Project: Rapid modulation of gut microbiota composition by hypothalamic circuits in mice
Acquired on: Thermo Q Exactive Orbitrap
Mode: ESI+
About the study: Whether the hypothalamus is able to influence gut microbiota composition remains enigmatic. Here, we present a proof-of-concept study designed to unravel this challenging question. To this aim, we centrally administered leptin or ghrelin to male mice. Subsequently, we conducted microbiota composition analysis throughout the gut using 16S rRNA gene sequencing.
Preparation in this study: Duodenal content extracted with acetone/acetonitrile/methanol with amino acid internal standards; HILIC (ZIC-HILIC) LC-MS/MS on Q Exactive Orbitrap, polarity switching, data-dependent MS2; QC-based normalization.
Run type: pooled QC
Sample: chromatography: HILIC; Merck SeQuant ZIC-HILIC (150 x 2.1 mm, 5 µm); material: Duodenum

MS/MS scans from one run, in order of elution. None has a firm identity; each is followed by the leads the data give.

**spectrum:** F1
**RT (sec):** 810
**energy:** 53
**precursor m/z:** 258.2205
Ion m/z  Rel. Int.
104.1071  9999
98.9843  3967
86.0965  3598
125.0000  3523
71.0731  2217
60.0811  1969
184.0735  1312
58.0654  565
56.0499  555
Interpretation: Fragments with one fitting formula: 86.0965 C5H12N+, 60.0811 C3H10N+, 58.0654 C3H8N+, 56.0499 C3H6N+. No formula scored well. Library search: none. The spectrum may be mixed.

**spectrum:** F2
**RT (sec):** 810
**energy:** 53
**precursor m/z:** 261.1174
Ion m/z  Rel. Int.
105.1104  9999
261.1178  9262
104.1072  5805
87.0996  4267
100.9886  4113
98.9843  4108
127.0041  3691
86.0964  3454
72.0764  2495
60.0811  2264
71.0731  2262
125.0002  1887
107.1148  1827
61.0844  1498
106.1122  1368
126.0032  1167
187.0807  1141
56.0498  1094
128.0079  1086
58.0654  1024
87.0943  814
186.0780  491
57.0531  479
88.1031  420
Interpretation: Fragments with one fitting formula: 60.0811 C3H10N+, 58.0654 C3H8N+, 56.0498 C3H6N+. No formula scored well. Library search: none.

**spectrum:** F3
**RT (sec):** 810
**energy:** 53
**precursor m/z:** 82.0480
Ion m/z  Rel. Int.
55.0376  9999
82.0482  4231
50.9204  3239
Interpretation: The ion is C4H5N2+. What was isolated is the M+1 isotope of that ion.

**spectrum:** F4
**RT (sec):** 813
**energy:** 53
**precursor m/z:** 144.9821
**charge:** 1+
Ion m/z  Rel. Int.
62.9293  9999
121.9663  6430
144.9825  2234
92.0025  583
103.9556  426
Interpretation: Likely inorganic or metal-containing ion. (p = 0.80)

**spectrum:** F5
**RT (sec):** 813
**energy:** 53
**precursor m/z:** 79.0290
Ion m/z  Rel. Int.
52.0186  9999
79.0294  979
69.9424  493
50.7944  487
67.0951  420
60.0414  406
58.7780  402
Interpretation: C4H3N2+; most likely C4H2N2 as [M+H]+. No structure assigned. (p = 0.88).
Possible structures for C4H2N2 [M+H]+ (probability): fumaronitrile, N#CC=CC#N 12%; none of these 88%
Peaks: 79.0294 = C4H3N2+ (precursor); 52.0186 = C3H2N+

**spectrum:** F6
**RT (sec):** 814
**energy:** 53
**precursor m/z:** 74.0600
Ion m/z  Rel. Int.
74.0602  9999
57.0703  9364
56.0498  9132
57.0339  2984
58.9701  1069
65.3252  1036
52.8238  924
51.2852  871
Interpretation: C3H8NO+; most likely C3H7NO as [M+H]+. No structure assigned. (p = 0.88) The spectrum may be mixed.
Possible structures for C3H7NO [M+H]+ (probability): Aminoacetone, CC(=O)CN 51%; none of these 49%
Peaks: 74.0602 = C3H8NO+ (precursor); 57.0339 = C3H5O+; 56.0498 = C3H6N+

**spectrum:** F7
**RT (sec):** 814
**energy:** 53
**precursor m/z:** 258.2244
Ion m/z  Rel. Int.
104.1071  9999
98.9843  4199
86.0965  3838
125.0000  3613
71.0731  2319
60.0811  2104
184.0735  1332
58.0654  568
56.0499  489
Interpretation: Fragments with one fitting formula: 86.0965 C5H12N+, 60.0811 C3H10N+, 58.0654 C3H8N+. No formula scored well. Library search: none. The spectrum may be mixed.

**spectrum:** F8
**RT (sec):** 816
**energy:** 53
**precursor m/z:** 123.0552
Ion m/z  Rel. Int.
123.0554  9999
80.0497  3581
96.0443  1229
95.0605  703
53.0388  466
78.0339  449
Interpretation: Tentatively Nicotinamide, NC(=O)c1cccnc1 (C6H6N2O, [M+H]+). (p = 0.63).
Possible structures for C6H6N2O [M+H]+ (probability): Nicotinamide, NC(=O)c1cccnc1 63%; none of these 37%
Peaks: 123.0554 = C6H7N2O+ (precursor); 96.0443 = C5H6NO+; 95.0605 = C5H7N2+; 80.0497 = C5H6N+; 78.0339 = C5H4N+; 53.0388 = C4H5+

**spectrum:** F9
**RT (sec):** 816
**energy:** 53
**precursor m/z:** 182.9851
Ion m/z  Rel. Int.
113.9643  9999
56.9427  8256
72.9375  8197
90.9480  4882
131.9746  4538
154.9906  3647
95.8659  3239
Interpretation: Likely inorganic or metal-containing ion. (p = 0.80)

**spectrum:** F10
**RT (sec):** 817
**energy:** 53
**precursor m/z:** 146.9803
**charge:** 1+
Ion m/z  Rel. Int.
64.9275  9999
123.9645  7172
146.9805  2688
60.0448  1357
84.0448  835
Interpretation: Likely inorganic or metal-containing ion. (p = 0.80)

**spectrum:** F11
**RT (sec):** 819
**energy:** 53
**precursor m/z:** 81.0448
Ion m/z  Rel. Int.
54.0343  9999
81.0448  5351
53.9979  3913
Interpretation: C4H5N2+; most likely C4H4N2 as [M+H]+. No structure assigned. (p = 0.88).
Possible structures for C4H4N2 [M+H]+ (probability): Pyrimidine, c1cncnc1 29%; Pyridazine, c1ccnnc1 7%; Pyrazine, c1cnccn1 7%; none of these 57%
Peaks: 81.0448 = C4H5N2+ (precursor); 54.0343 = C3H4N+

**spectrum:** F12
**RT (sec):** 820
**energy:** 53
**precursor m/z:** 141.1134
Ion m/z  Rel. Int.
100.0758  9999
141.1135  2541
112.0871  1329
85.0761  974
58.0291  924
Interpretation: The ion is C6H13N4+.

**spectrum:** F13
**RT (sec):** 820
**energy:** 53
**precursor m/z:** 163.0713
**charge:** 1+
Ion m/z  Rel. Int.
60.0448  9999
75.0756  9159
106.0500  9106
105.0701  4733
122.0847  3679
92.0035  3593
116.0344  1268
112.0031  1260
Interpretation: Likely Glycyl-serine, NCC(=O)NC(CO)C(=O)O or a close isomer (C5H10N2O4, [M+H]+).

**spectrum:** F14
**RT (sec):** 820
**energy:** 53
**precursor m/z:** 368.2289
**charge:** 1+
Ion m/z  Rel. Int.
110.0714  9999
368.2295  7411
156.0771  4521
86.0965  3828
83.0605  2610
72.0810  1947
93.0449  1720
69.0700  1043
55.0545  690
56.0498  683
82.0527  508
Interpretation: C17H30N5O4+; most likely C17H29N5O4 as [M+H]+. No structure assigned. Class: Polypeptides. (p = 0.97).
Possible structures for C17H29N5O4 [M+H]+ (probability): CCC(C)C(N)C(=O)NC(C(=O)NC(Cc1cnc[nH]1)C(=O)O)C(C)C 30%; CC(C)CC(N)C(=O)NC(C(=O)NC(Cc1cnc[nH]1)C(=O)O)C(C)C 3%; none of these 67%
Peaks: 368.2295 = C17H30N5O4+ (precursor); 156.0771 = C6H10N3O2+; 110.0714 = C5H8N3+; 93.0449 = C5H5N2+; 86.0965 = C5H12N+; 83.0605 = C4H7N2+; 72.0810 = C4H10N+; 69.0700 = C5H9+; 56.0498 = C3H6N+; 55.0545 = C4H7+

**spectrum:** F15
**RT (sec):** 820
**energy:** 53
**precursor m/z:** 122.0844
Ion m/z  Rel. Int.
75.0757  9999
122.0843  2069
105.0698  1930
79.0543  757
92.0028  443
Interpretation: Fragments with one fitting formula: 79.0543 C6H7+. No formula scored well. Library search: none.
